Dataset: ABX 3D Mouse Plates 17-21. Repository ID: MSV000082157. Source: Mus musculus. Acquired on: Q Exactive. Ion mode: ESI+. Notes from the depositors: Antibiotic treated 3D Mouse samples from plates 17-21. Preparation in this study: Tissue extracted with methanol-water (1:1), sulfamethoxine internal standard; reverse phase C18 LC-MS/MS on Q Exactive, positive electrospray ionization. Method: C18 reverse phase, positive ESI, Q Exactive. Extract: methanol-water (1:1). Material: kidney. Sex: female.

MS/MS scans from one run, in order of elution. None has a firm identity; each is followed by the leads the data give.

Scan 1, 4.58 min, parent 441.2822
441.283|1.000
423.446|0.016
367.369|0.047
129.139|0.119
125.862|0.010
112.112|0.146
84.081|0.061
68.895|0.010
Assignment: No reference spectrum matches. Ranked ion formulas (unconfirmed): C20H37N6O5+, score 0.11. Fragments with one fitting formula: 129.139 C7H17N2+, 112.112 C7H14N+, 84.081 C5H10N+. Possible markers: 84.081 (lysine or pipecolate immonium).

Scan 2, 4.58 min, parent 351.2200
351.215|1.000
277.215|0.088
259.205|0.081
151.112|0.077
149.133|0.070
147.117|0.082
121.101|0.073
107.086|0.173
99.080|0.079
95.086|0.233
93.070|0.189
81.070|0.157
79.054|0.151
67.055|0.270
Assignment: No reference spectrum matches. Ranked ion formulas (unconfirmed): C17H35O5S+, score 0.31. Fragments with one fitting formula: 149.133 C11H17+, 147.117 C11H15+, 121.101 C9H13+, 107.086 C8H11+, 99.080 C6H11O+, 95.086 C7H11+, 93.070 C7H9+, 81.070 C6H9+, 79.054 C6H7+, 67.055 C5H7+.

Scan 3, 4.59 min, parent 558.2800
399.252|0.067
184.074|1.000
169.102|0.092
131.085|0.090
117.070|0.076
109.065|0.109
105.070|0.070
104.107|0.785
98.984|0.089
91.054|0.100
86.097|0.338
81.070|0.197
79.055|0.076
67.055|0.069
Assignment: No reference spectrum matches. Formula: undetermined. Fragments with one fitting formula: 169.102 C13H13+, 131.085 C10H11+, 117.070 C9H9+, 109.065 C7H9O+, 105.070 C8H9+, 104.107 C5H14NO+, 91.054 C7H7+, 86.097 C5H12N+, 81.070 C6H9+, 79.055 C6H7+, 67.055 C5H7+. Possible markers: 104.107 (choline).

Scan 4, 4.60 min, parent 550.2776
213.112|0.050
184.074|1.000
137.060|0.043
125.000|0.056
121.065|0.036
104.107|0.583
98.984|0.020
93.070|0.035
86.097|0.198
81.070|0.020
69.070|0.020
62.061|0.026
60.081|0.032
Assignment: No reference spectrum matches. Ranked ion formulas (unconfirmed): C25H45NO10P+, score 0.72; C30H41NNaO7+, score 0.17. If C25H45NO10P+: fragments: 213.112 C11H17O4+, 184.074 C5H15NO4P+, 137.060 C8H9O2+, 125.000 C2H6O4P+, 104.107 C5H14NO+, 86.097 C5H12N+.

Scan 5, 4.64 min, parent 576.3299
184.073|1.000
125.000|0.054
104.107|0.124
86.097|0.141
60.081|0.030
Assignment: C28H51NO9P+; most likely C28H50NO9P as [M+H]+. No structure assigned. Class: Glycerophospholipids. Estimated probability 0.96.
Peaks: 184.073 C5H15NO4P+; 125.000 C2H6O4P+; 104.107 C5H14NO+; 86.097 C5H12N+

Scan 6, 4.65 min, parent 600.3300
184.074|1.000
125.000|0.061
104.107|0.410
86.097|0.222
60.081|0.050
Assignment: C30H51NO9P+; most likely C30H50NO9P as [M+H]+. No structure assigned. Class: Glycerophospholipids. Estimated probability 0.72.
Peaks: 184.074 C5H15NO4P+; 125.000 C2H6O4P+; 104.107 C5H14NO+; 86.097 C5H12N+; 60.081 C3H10N+

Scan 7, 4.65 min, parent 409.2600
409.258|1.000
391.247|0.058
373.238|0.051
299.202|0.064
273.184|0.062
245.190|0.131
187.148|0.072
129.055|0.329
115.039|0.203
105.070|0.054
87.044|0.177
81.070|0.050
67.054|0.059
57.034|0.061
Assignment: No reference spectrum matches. Ranked ion formulas (unconfirmed): C23H37O6+, score 0.81. If C23H37O6+: peaks explained: 391.247 C23H35O5+, 373.238 C23H33O4+, 299.202 C20H27O2+, 245.190 C17H25O+, 187.148 C14H19+, 129.055 C6H9O3+, 115.039 C5H7O3+, 105.070 C8H9+, 87.044 C4H7O2+, 81.070 C6H9+, 67.054 C5H7+, 57.034 C3H5O+.

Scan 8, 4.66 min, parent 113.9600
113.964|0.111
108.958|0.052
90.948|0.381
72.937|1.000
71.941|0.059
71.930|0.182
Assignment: Reads as inorganic or metal-containing ion. Estimated probability 0.80.

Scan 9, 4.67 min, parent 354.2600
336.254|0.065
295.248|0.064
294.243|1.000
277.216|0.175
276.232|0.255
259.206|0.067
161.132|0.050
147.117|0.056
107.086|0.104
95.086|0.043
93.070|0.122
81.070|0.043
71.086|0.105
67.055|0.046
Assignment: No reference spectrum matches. Formula: undetermined. Fragments with one fitting formula: 147.117 C11H15+, 107.086 C8H11+, 93.070 C7H9+, 71.086 C5H11+.

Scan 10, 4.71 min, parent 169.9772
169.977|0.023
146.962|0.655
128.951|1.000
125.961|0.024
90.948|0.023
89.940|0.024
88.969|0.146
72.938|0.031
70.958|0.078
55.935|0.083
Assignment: Reads as inorganic or metal-containing ion. Estimated probability 0.80.

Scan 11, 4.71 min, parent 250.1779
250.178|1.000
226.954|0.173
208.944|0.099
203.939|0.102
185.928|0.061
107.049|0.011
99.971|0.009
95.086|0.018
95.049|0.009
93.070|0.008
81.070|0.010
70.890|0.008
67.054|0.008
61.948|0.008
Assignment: Ion formula C13H25NNaO2+; adduct and structure open. This ion alone may not settle the call.

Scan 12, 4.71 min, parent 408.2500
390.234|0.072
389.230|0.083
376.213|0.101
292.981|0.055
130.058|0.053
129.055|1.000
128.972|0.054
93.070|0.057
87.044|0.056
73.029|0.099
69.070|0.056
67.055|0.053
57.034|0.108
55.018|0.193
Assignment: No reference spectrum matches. Ranked ion formulas (unconfirmed): C21H34N3O5+, score 0.64. If right, neutral C21H33N3O5, [M+H]+. If C21H34N3O5+: peaks explained: 129.055 C6H9O3+, 93.070 C7H9+, 87.044 C4H7O2+, 73.029 C3H5O2+, 69.070 C5H9+, 67.055 C5H7+, 57.034 C3H5O+, 55.018 C3H3O+.

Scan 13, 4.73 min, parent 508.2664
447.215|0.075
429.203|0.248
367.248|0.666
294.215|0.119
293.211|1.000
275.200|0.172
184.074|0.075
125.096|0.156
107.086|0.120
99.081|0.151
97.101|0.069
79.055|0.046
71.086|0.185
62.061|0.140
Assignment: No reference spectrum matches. Ranked ion formulas (unconfirmed): C25H38N3O8+, score 0.10. Precursor loses C2H8NO4P to 367.248. Fragments with one fitting formula: 125.096 C8H13O+, 107.086 C8H11+, 99.081 C6H11O+, 97.101 C7H13+, 71.086 C5H11+, 62.061 C2H8NO+.

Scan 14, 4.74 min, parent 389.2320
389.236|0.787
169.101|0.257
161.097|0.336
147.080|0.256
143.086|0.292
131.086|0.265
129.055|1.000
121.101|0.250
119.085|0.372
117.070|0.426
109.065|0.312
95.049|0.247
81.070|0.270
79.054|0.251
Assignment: Best ion formula, uncertain: C23H33O5+. Estimated probability 0.76.
Peaks: 389.236 C23H33O5+ precursor; 169.101 C13H13+; 161.097 C11H13O+; 147.080 C10H11O+; 143.086 C11H11+; 131.086 C10H11+; 129.055 C6H9O3+; 121.101 C9H13+; 119.085 C9H11+; 117.070 C9H9+; 109.065 C7H9O+; 95.049 C6H7O+; 81.070 C6H9+; 79.054 C6H7+

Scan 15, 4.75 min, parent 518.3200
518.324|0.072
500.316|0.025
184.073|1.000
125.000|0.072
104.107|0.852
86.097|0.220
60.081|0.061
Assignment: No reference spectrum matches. Ranked ion formulas (unconfirmed): C24H50NNaO7P+, score 0.18. Fragments with one fitting formula: 104.107 C5H14NO+, 86.097 C5H12N+, 60.081 C3H10N+. Possible markers: 104.107 (choline).

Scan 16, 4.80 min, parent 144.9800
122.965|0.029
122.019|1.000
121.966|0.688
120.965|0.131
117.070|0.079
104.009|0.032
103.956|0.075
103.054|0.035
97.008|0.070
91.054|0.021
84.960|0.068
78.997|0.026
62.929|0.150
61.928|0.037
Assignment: Reads as inorganic or metal-containing ion. Estimated probability 0.80.

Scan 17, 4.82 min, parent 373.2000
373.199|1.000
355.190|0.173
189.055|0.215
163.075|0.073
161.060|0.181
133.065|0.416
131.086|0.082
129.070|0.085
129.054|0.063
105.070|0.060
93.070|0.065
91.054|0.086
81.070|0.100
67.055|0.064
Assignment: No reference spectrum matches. Ranked ion formulas (unconfirmed): C22H29O5+, score 0.88. If C22H29O5+: fragment formulas: 355.190 C22H27O4+, 189.055 C11H9O3+, 163.075 C10H11O2+, 161.060 C10H9O2+, 133.065 C9H9O+, 131.086 C10H11+, 129.070 C10H9+, 129.054 C6H9O3+, 105.070 C8H9+, 93.070 C7H9+, 91.054 C7H7+, 81.070 C6H9+, 67.055 C5H7+. Precursor loses H2O to 355.190.

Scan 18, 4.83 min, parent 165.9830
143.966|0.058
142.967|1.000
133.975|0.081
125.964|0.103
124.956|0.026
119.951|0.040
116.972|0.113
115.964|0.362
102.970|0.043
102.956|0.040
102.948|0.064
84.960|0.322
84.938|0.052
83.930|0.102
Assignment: Reads as inorganic or metal-containing ion. Estimated probability 0.80.

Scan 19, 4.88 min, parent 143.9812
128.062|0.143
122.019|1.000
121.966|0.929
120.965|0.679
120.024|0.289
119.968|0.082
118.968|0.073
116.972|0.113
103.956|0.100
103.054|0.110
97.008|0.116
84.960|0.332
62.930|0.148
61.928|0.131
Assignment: Reads as inorganic or metal-containing ion. Estimated probability 0.80.

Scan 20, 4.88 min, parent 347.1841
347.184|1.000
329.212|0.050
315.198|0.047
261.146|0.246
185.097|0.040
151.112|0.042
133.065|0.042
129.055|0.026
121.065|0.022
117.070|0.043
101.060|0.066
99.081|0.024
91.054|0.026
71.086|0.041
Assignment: Best ion formula, uncertain: C18H28NaO5+. A better scan would help confirm this. Estimated probability 0.81.
Peaks: 347.184 C18H28NaO5+ precursor; 261.146 C14H22NaO3+; 151.112 C10H15O+; 133.065 C9H9O+; 129.055 C6H9O3+; 121.065 C8H9O+; 117.070 C9H9+; 101.060 C5H9O2+; 99.081 C6H11O+; 91.054 C7H7+; 71.086 C5H11+

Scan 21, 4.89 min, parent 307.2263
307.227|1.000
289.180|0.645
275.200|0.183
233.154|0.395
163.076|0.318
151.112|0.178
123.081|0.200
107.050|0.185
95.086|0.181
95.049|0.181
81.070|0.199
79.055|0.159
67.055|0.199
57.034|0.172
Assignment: Best ion formula, uncertain: C19H31O3+. Estimated probability 0.54.
Peaks: 307.227 C19H31O3+ precursor; 275.200 C18H27O2+; 233.154 C15H21O2+; 163.076 C10H11O2+; 151.112 C10H15O+; 123.081 C8H11O+; 107.050 C7H7O+; 95.086 C7H11+; 95.049 C6H7O+; 81.070 C6H9+; 79.055 C6H7+; 67.055 C5H7+; 57.034 C3H5O+

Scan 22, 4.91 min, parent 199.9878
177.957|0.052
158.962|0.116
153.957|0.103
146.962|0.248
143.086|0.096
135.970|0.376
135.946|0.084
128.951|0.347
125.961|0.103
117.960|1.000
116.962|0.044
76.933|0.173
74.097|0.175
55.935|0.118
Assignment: Reads as inorganic or metal-containing ion. Estimated probability 0.80.

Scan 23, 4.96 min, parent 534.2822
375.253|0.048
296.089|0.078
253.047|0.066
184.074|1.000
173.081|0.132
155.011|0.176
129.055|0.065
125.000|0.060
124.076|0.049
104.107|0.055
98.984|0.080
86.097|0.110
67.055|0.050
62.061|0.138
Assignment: Best ion formula, uncertain: C25H45NO9P+. This ion alone may not settle the call. Estimated probability 0.60.
Peaks: 375.253 C23H35O4+; 296.089 C10H19NO7P+; 253.047 C8H14O7P+; 184.074 C5H15NO4P+; 173.081 C8H13O4+; 155.011 C3H8O5P+; 129.055 C6H9O3+; 125.000 C2H6O4P+; 124.076 C7H10NO+; 104.107 C5H14NO+; 98.984 H4O4P+; 86.097 C5H12N+; 67.055 C5H7+; 62.061 C2H8NO+

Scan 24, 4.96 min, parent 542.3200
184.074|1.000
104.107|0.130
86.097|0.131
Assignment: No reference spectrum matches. Formula: undetermined. Fragments with one fitting formula: 104.107 C5H14NO+, 86.097 C5H12N+.

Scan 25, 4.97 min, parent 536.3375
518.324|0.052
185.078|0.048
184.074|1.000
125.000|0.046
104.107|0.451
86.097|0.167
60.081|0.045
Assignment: A weak lead: LPC 18:2;O, C26H50NO8P, [M+H]+. Estimated probability 0.95.
Peaks: 518.324 C26H49NO7P+; 184.074 C5H15NO4P+; 125.000 C2H6O4P+; 104.107 C5H14NO+; 86.097 C5H12N+; 60.081 C3H10N+

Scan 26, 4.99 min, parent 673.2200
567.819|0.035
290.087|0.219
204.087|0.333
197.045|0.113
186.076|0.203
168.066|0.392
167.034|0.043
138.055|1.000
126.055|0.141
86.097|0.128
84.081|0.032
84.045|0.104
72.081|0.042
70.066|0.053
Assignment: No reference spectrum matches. Ranked ion formulas (unconfirmed): C27H37N4O16+, score 0.25. Fragments with one fitting formula: 168.066 C8H10NO3+, 138.055 C7H8NO2+, 126.055 C6H8NO2+, 86.097 C5H12N+, 84.045 C4H6NO+, 70.066 C4H8N+.

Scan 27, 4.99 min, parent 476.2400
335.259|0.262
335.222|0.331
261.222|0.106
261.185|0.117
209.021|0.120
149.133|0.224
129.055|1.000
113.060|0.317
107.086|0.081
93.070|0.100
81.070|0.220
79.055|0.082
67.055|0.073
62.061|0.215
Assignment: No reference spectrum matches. Ranked ion formulas (unconfirmed): C22H39NO8P+, score 0.29. Precursor loses C2H8NO4P to 335.222. Fragments with one fitting formula: 149.133 C11H17+, 129.055 C6H9O3+, 113.060 C6H9O2+, 107.086 C8H11+, 93.070 C7H9+, 81.070 C6H9+, 79.055 C6H7+, 67.055 C5H7+, 62.061 C2H8NO+.

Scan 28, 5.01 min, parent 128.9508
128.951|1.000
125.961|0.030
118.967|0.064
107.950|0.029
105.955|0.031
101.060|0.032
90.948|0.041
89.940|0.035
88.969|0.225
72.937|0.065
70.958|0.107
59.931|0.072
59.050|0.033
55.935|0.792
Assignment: Reads as inorganic or metal-containing ion. Estimated probability 0.80.

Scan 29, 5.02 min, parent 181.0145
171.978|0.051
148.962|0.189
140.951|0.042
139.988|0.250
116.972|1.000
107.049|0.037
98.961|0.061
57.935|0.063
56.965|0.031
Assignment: Reads as inorganic or metal-containing ion. Estimated probability 0.80.
